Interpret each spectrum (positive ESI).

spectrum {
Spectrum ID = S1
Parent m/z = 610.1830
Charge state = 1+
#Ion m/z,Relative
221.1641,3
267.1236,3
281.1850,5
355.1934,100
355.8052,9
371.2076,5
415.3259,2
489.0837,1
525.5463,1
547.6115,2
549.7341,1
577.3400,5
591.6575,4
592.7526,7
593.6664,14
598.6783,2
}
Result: Reads as siloxane background ion. This scan alone may not settle the call. Estimated probability 0.93. RT = 35.4 min

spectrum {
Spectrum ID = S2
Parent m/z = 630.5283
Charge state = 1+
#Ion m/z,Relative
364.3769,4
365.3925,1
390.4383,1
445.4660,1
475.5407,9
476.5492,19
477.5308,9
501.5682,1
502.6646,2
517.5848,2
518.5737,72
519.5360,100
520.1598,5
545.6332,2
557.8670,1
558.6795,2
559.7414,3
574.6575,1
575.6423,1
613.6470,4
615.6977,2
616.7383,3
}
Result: Reads as inorganic or metal-containing ion. This scan alone may not settle the call. Estimated probability 0.75. RT = 35.5 min

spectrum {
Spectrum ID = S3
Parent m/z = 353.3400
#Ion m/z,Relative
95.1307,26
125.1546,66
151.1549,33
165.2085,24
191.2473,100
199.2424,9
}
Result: Ion formula C23H45O2+; adduct and structure open. This scan alone may not settle the call. Some main peaks are unassigned, so the spectrum may be mixed. RT = 35.5 min

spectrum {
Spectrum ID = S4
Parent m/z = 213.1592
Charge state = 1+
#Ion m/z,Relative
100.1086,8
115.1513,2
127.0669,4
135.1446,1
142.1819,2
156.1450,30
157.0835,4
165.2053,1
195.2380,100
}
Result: Best ion formula, uncertain: C11H21N2O2+. Some main peaks are unassigned, so the spectrum may be mixed. RT = 35.6 min

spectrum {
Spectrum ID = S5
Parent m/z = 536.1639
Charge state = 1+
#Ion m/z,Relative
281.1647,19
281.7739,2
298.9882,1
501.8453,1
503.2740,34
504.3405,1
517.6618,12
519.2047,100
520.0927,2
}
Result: Reads as siloxane background ion. This scan alone may not settle the call. Estimated probability 0.93. RT = 35.6 min

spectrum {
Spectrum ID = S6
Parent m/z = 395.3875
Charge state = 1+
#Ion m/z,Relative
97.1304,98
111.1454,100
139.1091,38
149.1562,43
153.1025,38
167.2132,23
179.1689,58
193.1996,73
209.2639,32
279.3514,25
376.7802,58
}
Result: Ion formula C26H51O2+; adduct and structure open. This scan alone may not settle the call. Some main peaks are unassigned, so the spectrum may be mixed. RT = 35.7 min

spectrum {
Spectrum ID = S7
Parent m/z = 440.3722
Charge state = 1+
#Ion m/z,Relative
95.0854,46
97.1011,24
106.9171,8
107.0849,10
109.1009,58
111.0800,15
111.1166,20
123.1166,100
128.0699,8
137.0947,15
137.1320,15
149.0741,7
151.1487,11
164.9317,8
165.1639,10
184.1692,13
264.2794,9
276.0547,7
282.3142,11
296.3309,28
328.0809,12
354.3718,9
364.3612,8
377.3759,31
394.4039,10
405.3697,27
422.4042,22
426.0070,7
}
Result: Assigned ions: 296.3309 C20H42N+, 123.1166 C9H15+, 111.1166 C8H15+, 109.1009 C8H13+, 97.1011 C7H13+, 95.0854 C7H11+. Best ion formula, uncertain: C26H50NO4+. Estimated probability 0.77. RT = 35.7 min

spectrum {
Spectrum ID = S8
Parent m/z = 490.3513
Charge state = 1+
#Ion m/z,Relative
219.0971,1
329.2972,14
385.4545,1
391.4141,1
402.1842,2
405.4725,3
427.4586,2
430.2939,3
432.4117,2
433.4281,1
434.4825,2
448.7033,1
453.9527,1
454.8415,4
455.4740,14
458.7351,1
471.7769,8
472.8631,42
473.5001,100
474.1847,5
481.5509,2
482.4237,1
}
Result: Best ion formula, uncertain: C29H48NO5+. This scan alone may not settle the call. Some main peaks are unassigned, so the spectrum may be mixed. RT = 35.9 min

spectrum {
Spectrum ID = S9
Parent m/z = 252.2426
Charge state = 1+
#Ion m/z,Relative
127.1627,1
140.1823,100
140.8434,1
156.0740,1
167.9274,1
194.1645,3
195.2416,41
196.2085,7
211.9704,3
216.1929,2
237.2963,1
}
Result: Ion formula C15H30N3+; adduct and structure open. This scan alone may not settle the call. Some main peaks are unassigned, so the spectrum may be mixed. RT = 36.0 min

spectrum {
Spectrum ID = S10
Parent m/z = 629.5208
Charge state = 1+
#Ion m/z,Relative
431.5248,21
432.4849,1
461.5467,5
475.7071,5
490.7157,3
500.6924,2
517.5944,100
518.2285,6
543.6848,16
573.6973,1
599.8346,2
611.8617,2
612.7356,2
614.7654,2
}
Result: Reads as inorganic or metal-containing ion. This scan alone may not settle the call. Estimated probability 0.78. RT = 36.0 min

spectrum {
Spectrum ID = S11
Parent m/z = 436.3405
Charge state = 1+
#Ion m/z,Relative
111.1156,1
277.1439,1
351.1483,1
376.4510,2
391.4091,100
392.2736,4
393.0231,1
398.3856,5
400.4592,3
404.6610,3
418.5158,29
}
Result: Best ion formula, uncertain: C26H46NO4+. This scan alone may not settle the call. Some main peaks are unassigned, so the spectrum may be mixed. RT = 36.1 min

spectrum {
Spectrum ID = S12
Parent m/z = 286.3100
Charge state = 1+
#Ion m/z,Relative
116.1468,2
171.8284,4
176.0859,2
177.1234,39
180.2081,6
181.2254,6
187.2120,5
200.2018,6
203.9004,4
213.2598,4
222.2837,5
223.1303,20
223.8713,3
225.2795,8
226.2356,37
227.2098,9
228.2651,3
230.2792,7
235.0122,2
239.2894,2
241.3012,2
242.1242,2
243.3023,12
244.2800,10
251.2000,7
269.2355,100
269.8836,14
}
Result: Best ion formula, uncertain: C18H40NO+. Some main peaks are unassigned, so the spectrum may be mixed. RT = 36.2 min

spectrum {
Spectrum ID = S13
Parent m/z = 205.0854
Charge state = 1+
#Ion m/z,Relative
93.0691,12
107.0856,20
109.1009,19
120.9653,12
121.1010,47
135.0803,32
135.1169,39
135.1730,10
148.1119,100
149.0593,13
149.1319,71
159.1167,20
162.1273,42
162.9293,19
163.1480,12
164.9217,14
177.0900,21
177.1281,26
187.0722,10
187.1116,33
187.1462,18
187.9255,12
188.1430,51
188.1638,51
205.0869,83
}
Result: Ion formula C12H13O3+; adduct and structure open. This scan alone may not settle the call. RT = 36.3 min

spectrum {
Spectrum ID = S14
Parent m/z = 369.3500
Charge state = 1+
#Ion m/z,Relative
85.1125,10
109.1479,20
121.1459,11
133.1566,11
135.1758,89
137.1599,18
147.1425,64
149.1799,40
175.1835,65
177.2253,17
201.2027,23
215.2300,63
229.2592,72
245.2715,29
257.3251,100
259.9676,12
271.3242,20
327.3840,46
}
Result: Ion formula C27H45+; adduct and structure open. This scan alone may not settle the call. Some main peaks are unassigned, so the spectrum may be mixed. RT = 36.3 min

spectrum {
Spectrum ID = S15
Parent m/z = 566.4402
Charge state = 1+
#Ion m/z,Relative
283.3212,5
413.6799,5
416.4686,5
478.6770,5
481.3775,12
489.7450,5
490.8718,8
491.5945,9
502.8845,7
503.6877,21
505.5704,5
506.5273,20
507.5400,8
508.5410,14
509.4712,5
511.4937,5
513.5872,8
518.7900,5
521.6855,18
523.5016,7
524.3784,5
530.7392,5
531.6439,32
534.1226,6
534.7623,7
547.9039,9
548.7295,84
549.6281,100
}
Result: Best ion formula, uncertain: C33H60NO6+. This scan alone may not settle the call. Some main peaks are unassigned, so the spectrum may be mixed. RT = 36.4 min

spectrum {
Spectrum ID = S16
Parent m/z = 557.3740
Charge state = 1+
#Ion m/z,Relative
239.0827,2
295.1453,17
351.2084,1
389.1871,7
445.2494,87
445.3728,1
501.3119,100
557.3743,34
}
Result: Candidate ion formulas, none certain: C34H54O4P+ (score 0.31, explains 97%). Losses from the precursor: C4H8 to 501.3119. RT = 36.4 min

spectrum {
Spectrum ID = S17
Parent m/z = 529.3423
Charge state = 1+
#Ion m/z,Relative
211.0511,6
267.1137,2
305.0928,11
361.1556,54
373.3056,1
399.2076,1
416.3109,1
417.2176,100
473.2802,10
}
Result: Best ion formula, uncertain: C32H50O4P+. Estimated probability 0.52. RT = 36.5 min

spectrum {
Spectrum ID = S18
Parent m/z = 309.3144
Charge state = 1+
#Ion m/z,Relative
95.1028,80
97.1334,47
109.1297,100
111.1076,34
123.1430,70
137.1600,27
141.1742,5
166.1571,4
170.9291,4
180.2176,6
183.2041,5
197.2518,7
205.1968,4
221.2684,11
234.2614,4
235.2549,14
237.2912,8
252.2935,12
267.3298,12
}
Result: Best ion formula, uncertain: C21H41O+. This scan alone may not settle the call. Some main peaks are unassigned, so the spectrum may be mixed. RT = 36.6 min

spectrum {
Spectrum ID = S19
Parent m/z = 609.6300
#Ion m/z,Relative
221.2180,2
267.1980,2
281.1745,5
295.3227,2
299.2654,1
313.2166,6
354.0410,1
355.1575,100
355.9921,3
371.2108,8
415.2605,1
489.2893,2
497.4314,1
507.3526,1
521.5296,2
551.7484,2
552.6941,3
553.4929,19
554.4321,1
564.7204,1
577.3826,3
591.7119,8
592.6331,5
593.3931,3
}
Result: Reads as siloxane background ion. This scan alone may not settle the call. Estimated probability 0.93. RT = 36.7 min

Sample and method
Species: Homo sapiens
MS platform: LTQ Orbitrap Velos
Run details: method: lipidomics LC-MS/MS positive mode, HSS T3 column, LTQ Orbitrap Velos; material: primary human airway epithelial cells; time: 12 h; treatment: icMERS-CoV infection
Dataset: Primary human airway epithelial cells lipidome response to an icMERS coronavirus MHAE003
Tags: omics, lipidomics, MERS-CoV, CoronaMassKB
